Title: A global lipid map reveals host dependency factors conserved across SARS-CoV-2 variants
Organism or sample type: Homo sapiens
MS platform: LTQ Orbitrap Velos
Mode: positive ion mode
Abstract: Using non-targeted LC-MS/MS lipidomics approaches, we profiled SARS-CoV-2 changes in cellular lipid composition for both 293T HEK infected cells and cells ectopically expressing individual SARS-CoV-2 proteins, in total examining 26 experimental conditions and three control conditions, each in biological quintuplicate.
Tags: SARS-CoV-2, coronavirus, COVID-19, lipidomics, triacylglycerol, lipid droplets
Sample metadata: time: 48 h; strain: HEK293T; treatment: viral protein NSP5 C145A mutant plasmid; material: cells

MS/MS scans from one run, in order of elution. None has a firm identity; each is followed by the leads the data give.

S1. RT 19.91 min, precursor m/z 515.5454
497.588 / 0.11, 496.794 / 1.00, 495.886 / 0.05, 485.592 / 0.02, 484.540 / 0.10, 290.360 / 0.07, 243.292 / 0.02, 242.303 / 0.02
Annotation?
Reads as inorganic or metal-containing ion. Confidence 0.65.

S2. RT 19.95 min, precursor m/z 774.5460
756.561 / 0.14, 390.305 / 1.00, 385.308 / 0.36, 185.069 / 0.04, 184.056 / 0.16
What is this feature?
Tentatively the lipid PE 40:6 (C45H78NO8P, [M+H-H2O]+). This scan alone may not settle the call. Confidence 0.68.

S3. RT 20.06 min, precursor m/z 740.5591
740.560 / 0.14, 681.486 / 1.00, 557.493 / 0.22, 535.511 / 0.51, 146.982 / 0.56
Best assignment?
Tentatively the lipid PC O-32:1 (C40H80NO7P, [M+Na]+). Confidence 0.55.
Peaks:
  740.560 C40H80NNaO7P+ (precursor)
  681.486 C37H71NaO7P+
  557.493 C35H66NaO3+
  535.511 C35H67O3+
  146.982 C2H5NaO4P+

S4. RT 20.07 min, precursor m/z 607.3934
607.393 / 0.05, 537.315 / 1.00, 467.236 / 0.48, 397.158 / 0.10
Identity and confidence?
C38H56O4P+; most likely C38H55O4P as [M+H]+. No structure assigned. Class: Organic phosphoric acids and derivatives. Confidence 0.88.
Chance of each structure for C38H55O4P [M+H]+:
  CCC(C)(C)c1ccc(OP(=O)(Oc2ccccc2)Oc2ccc(C(C)(C)CC)cc2C(C)(C)CC)c(C(C)(C)CC)c1 (in silico) (10%)
  CCC(C)(C)c1ccc(OP(=O)(Oc2ccc(C(C)(C)CC)cc2)Oc2ccc(C(C)(C)CC)cc2C(C)(C)CC)cc1 (in silico) (6%)
  none of these (84%)
Peaks:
  607.393 C38H56O4P+ (precursor)
  537.315 C33H46O4P+
  467.236 C28H36O4P+
  397.158 C23H26O4P+

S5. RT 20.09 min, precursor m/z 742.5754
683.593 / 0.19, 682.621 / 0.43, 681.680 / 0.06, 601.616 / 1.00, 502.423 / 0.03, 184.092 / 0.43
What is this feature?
Ion formula probably C42H81NO7P+. This scan alone may not settle the call. Much of the strong signal is not assigned to this ion.

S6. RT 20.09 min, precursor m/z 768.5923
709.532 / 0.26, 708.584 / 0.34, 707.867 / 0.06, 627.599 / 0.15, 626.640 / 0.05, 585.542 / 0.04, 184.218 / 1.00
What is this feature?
Ion formula probably C44H83NO7P+. This scan alone may not settle the call.

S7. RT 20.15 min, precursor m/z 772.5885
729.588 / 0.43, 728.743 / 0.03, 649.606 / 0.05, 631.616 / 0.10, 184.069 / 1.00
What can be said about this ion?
The ion is C43H83NO8P+.

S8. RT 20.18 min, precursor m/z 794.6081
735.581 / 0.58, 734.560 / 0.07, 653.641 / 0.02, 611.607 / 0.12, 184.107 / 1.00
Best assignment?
Ion formula probably C46H85NO7P+. Much of the strong signal is not assigned to this ion.

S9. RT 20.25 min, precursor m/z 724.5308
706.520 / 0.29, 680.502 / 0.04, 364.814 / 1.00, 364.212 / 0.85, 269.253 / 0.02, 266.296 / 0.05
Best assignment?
The ion is C41H75NO7P+. This scan alone may not settle the call.

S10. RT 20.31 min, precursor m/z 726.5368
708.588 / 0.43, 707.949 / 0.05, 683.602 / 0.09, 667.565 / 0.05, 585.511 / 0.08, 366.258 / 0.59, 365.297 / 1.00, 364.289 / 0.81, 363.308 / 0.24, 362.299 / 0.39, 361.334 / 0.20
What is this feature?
Ion formula probably C41H75NO7P+. What was isolated is the M+2 isotope of that ion.

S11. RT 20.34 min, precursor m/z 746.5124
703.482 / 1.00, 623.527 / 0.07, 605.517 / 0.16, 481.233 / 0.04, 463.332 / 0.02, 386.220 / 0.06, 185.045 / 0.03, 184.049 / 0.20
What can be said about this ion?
Ion formula probably C41H74NNaO7P+. This scan alone may not settle the call. Much of the strong signal is not assigned to this ion.

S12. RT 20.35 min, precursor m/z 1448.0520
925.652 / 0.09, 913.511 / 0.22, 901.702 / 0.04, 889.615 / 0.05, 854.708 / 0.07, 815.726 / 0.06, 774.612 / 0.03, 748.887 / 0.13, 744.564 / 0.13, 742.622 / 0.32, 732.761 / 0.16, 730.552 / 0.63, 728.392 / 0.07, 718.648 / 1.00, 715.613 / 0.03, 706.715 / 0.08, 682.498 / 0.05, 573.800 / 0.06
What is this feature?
Ion formula probably C82H149N2O14P2+. Another ion of the same compound would help confirm this. Much of the strong signal is not assigned to this ion.

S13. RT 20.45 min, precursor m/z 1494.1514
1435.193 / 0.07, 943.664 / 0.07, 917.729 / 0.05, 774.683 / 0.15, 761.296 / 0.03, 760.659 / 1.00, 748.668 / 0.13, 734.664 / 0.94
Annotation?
Ion formula probably C80H164N2NaO16P2+. Another ion of the same compound would help confirm this. Much of the strong signal is not assigned to this ion.

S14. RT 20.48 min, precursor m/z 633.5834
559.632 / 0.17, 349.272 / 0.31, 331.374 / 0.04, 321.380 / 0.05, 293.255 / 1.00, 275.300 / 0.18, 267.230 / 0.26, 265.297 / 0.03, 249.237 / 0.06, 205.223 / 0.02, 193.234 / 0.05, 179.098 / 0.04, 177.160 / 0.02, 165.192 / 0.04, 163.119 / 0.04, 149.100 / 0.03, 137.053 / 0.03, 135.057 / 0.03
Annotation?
Ion formula probably C41H77O4+. This scan alone may not settle the call. Much of the strong signal is not assigned to this ion.

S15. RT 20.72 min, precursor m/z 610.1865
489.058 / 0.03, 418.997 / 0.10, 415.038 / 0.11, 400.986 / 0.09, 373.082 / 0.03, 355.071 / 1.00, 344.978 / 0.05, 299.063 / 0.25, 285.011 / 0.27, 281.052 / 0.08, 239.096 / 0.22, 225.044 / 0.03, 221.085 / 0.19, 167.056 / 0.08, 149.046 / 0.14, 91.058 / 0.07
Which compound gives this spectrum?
Reads as siloxane background ion. Confidence 0.95.

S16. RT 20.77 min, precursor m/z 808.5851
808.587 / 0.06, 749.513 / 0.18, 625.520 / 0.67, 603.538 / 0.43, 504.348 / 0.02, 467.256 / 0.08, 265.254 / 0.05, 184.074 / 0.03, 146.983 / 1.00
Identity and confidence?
Ion formula probably C44H84NNaO8P+. Class: Glycerophospholipids. This scan alone may not settle the call. Confidence 0.75.
Peaks:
  808.587 C44H84NNaO8P+ (precursor)
  749.513 C41H75NaO8P+
  603.538 C39H71O4+
  467.256 C23H41NaO6P+
  265.254 C18H33O+
  146.983 C2H5NaO4P+

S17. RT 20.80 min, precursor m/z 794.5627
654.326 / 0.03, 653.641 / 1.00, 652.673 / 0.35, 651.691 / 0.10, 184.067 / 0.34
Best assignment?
Ion formula probably C45H79NO8P+. What was isolated is the M+2 isotope of that ion.

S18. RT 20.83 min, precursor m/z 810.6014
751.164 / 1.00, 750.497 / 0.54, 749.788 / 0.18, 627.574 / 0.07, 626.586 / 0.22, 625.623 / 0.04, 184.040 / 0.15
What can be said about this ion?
Ion formula probably C46H85NO8P+. This scan alone may not settle the call. Much of the strong signal is not assigned to this ion.

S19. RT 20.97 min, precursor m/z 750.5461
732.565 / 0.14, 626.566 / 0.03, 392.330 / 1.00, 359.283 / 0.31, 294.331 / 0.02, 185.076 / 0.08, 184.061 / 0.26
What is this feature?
Tentatively the lipid PE 38:4 (C43H78NO8P, [M+H-H2O]+). This scan alone may not settle the call. Confidence 0.69.
Peaks:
  392.330 C21H47NO3P+
  359.283 C23H37NO2+•
  184.061 C8H10NO4+

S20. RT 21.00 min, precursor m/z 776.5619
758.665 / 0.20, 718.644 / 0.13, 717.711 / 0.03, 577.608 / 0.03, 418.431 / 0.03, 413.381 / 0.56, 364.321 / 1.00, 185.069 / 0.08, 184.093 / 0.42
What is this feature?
Ion formula probably C45H79NO7P+.

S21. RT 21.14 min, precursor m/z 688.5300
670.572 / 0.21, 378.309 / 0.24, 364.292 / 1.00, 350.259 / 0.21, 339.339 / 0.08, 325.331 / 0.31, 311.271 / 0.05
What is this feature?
The ion is C38H75NO7P+. This scan alone may not settle the call.

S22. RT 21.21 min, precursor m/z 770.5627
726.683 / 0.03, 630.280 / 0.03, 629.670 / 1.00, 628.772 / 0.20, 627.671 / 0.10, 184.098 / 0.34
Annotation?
Ion formula probably C43H79NO8P+. What was isolated is the M+2 isotope of that ion.

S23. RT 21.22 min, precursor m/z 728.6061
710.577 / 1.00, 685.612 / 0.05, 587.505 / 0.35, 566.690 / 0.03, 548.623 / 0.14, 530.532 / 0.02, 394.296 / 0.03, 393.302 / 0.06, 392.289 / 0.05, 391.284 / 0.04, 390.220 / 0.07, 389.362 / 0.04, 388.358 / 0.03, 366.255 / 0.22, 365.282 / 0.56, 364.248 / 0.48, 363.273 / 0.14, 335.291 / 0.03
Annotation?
Ion formula probably C42H82NO8+. This scan alone may not settle the call.

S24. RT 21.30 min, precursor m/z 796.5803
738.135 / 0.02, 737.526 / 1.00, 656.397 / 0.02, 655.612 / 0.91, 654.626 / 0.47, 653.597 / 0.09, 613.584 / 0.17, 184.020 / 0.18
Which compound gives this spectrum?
Ion formula probably C45H81NO8P+. What was isolated is the M+2 isotope of that ion.

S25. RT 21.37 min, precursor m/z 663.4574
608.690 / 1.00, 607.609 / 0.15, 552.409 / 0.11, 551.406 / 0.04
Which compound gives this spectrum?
The ion is C42H64O4P+. This scan alone may not settle the call. Much of the strong signal is not assigned to this ion.
